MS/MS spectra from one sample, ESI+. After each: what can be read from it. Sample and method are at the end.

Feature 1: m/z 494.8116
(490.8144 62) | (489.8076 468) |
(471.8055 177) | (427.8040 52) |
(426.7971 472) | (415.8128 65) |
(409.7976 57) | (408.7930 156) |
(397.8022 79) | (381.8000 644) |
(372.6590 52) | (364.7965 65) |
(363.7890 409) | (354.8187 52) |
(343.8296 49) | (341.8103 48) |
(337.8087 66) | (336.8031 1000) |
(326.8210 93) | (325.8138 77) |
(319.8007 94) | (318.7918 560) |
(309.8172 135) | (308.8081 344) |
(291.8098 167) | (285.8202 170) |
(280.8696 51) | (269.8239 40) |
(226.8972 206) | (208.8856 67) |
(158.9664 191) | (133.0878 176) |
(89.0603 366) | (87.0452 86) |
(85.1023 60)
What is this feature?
Likely inorganic or metal-containing ion. Confidence 0.80. Retention 7.1 min.

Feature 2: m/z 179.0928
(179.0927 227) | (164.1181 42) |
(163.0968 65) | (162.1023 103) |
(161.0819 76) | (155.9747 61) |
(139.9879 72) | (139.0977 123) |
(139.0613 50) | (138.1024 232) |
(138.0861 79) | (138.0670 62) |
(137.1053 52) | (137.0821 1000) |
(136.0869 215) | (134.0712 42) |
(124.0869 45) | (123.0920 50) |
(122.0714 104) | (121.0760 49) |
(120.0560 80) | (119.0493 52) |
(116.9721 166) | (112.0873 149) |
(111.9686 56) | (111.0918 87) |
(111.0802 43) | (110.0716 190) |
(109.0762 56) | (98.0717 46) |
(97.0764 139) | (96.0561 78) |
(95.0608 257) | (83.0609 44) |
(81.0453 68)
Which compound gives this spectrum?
Neutral losses: C2H2O to 137.0821, HNCO to 136.0869. Likely formula C8H10N4O ([M+H]+, ion C8H11N4O+). Confidence 0.83. Retention 7.2 min.

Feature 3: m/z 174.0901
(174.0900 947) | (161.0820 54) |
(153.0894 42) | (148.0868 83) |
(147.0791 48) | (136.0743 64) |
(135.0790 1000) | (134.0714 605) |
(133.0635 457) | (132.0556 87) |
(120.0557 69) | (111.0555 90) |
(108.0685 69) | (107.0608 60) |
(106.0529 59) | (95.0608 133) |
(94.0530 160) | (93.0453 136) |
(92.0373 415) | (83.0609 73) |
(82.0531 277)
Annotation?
By mass alone: 161.0820 C8H9N4+, 134.0714 C7H8N3+, 132.0556 C7H6N3+, 120.0557 C6H6N3+, 107.0608 C6H7N2+. Retention 7.3 min.

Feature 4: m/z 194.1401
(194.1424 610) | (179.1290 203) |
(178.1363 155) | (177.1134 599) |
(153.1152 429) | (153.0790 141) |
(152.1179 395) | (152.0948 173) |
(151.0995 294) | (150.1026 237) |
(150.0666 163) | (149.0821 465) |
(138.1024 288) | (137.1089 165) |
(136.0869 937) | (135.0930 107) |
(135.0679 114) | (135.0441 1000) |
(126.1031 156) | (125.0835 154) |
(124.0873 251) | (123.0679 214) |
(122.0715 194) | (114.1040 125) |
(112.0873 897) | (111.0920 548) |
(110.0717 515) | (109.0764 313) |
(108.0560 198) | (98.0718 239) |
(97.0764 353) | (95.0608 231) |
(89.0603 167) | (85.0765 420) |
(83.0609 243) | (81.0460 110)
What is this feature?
Neutral losses: NH3 to 177.1134, C2H7N to 149.0821, C3H9N to 135.0679. Composition C9H16N5+; not identified further. Confidence 0.99. Retention 7.3 min.

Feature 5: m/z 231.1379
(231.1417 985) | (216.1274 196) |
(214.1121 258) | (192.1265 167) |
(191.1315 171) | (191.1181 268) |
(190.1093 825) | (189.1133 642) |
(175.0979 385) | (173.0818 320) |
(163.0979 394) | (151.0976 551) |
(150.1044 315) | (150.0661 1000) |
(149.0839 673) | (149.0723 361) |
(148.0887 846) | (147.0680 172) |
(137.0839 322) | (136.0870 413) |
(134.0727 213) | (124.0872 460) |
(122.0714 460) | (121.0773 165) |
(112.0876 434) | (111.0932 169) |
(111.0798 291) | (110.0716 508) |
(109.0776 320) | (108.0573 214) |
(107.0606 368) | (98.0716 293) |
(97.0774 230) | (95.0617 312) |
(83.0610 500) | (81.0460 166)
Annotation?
Neutral losses: NH3 to 214.1121. By mass alone: 124.0872 C6H10N3+, 110.0716 C5H8N3+, 98.0716 C4H8N3+, 83.0610 C4H7N2+. Commonly read as 110.0716 (histidine immonium), though other structures fit. Retention 7.2 min.

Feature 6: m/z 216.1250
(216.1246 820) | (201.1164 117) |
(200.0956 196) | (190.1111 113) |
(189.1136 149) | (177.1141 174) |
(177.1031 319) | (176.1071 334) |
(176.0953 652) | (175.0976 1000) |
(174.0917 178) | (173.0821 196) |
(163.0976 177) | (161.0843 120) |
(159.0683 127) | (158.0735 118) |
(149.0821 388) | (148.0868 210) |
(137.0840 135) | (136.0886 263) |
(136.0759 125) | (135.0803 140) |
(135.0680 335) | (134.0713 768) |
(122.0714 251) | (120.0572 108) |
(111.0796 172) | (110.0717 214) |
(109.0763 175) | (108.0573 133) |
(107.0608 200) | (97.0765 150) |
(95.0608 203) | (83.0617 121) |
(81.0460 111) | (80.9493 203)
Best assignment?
Neutral losses: HCN to 189.1136. Composition C11H14N5+; not identified further. A better scan would help confirm this. Confidence 0.94. Retention 7.2 min.

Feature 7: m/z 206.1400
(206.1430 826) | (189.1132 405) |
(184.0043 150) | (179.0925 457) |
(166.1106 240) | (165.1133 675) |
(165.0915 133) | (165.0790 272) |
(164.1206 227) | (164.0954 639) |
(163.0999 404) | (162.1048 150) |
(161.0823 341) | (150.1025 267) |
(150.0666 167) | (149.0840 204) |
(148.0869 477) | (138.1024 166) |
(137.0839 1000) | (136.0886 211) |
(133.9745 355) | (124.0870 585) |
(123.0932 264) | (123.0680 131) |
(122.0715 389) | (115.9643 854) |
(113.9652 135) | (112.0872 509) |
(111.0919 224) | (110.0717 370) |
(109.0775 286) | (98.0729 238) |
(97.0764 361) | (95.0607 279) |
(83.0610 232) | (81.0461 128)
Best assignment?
Neutral losses: NH3 to 189.1132, C2H7N to 161.0823. By mass alone: 165.1133 C8H13N4+, 148.0869 C8H10N3+, 124.0870 C6H10N3+, 122.0715 C6H8N3+, 112.0872 C5H10N3+. Retention 7.1 min.

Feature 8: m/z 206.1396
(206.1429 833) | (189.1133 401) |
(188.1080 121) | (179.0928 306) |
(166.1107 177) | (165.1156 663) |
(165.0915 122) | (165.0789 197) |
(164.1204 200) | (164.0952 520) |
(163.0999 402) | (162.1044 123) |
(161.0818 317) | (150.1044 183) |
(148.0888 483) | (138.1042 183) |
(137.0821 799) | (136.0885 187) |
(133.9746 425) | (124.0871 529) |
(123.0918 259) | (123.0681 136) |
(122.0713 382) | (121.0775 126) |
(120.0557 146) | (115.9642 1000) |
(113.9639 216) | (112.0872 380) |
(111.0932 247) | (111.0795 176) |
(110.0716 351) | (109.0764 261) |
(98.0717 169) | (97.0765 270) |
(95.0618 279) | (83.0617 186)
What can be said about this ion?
Neutral losses: NH3 to 189.1133, C2H7N to 161.0818. By mass alone: 137.0821 C6H9N4+, 124.0871 C6H10N3+, 122.0713 C6H8N3+, 112.0872 C5H10N3+, 110.0716 C5H8N3+. Commonly read as 110.0716 (histidine immonium), though other structures fit. Retention 7.2 min.

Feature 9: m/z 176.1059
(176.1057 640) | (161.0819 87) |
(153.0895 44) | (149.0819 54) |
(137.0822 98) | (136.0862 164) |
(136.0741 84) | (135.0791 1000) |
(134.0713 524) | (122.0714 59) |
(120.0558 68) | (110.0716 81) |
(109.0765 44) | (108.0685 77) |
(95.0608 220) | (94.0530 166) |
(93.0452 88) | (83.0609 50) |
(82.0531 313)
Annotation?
By mass alone: 137.0822 C6H9N4+, 134.0713 C7H8N3+, 122.0714 C6H8N3+, 120.0558 C6H6N3+, 110.0716 C5H8N3+. Retention 7.1 min.

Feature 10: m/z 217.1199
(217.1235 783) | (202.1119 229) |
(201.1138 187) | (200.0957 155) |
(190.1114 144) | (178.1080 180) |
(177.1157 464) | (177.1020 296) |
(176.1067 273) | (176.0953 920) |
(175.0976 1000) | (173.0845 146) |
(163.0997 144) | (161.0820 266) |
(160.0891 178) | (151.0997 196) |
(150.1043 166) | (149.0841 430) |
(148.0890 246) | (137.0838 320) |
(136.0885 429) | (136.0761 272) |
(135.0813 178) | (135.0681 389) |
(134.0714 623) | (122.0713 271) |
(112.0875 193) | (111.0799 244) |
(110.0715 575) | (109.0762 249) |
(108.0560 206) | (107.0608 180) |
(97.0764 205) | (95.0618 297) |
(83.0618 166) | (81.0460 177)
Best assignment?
By mass alone: 161.0820 C8H9N4+, 134.0714 C7H8N3+, 122.0713 C6H8N3+, 110.0715 C5H8N3+, 109.0762 C6H9N2+. Commonly read as 110.0715 (histidine immonium), though other structures fit. Retention 7.0 min.

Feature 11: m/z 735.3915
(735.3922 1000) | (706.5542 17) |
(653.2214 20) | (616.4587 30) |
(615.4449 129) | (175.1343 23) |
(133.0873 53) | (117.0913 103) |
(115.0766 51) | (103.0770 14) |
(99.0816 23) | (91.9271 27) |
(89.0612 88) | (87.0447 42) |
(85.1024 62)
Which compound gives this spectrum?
Best ion formula, uncertain: C37H60NaO13+. Retention 7.2 min.

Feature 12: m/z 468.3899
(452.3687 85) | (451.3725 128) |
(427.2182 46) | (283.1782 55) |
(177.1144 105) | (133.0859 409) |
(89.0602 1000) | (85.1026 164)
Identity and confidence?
Best ion formula, uncertain: C24H54NO7+. This spectrum alone may not be enough to confirm it. Confidence 0.68. Retention 7.2 min.

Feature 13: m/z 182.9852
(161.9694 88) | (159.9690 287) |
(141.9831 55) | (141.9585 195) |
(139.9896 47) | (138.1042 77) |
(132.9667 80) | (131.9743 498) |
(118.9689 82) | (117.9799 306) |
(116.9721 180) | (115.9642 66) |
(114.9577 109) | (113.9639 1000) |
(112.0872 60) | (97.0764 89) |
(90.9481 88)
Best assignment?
Likely inorganic or metal-containing ion. Confidence 0.80. Retention 7.2 min.

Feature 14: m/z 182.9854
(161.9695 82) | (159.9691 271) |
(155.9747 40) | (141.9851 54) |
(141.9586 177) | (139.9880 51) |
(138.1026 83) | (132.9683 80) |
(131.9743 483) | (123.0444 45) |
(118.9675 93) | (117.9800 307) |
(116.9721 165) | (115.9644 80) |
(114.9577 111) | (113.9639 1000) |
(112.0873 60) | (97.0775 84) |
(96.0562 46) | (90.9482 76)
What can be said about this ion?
Likely inorganic or metal-containing ion. Confidence 0.80. Retention 7.1 min.

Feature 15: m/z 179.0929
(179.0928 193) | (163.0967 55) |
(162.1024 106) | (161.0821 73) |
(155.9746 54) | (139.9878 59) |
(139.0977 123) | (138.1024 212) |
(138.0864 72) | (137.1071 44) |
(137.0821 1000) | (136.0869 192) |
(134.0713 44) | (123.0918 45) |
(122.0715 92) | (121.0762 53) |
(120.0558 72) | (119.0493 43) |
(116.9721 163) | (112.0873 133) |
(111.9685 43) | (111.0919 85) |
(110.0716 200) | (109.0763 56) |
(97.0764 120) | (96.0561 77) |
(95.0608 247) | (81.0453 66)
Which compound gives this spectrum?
Neutral losses: C2H2O to 137.0821, HNCO to 136.0869. Likely formula C8H10N4O ([M+H]+, ion C8H11N4O+). Confidence 0.83. Retention 7.1 min.

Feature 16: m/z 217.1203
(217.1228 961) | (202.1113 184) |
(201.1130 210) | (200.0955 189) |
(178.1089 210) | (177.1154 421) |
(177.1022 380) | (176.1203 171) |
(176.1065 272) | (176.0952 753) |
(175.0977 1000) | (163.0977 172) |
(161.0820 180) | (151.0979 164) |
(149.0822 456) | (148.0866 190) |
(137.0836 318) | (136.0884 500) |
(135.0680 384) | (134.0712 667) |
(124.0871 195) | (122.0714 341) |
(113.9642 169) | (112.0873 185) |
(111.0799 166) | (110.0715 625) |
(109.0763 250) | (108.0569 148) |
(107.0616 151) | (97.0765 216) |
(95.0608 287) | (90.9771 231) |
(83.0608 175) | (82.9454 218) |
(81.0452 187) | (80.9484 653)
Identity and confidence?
By mass alone: 149.0822 C7H9N4+, 134.0712 C7H8N3+, 122.0714 C6H8N3+, 110.0715 C5H8N3+, 95.0608 C5H7N2+. Commonly read as 110.0715 (histidine immonium), though other structures fit. Retention 7.3 min.

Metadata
Listed for the study as a whole: Homo sapiens, environmental samples
MS platform: Orbitrap (Q-Exactive)
Preparation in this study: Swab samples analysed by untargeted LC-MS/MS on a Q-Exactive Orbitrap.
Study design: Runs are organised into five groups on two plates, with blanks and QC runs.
Sample metadata: material: swab
